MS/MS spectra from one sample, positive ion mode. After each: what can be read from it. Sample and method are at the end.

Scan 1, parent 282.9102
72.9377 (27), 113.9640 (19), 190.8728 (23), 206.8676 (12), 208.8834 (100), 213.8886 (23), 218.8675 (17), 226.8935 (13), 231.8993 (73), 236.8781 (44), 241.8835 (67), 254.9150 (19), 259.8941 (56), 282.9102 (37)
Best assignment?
Reads as inorganic or metal-containing ion. Elutes at 12.2 min.

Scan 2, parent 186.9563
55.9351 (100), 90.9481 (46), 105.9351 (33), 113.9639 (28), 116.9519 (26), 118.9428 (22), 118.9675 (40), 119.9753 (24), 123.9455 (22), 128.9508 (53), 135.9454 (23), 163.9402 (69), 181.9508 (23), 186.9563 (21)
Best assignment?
Reads as inorganic or metal-containing ion. Elutes at 12.3 min.

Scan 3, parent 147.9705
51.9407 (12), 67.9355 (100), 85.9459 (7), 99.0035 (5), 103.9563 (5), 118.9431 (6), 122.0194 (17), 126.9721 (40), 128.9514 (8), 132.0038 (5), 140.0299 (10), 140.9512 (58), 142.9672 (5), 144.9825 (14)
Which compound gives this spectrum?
Reads as inorganic or metal-containing ion. Elutes at 12.3 min.

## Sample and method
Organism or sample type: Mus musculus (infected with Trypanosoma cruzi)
Instrument: Q Exactive
Method: polar C18, positive mode, Q Exactive
Extract: methanol (100%)
Material: blood plasma
Treatment: benznidazole
Health: acute Chagas disease
Latitude and longitude as deposited: 35.19 N, 97.44 W
Title: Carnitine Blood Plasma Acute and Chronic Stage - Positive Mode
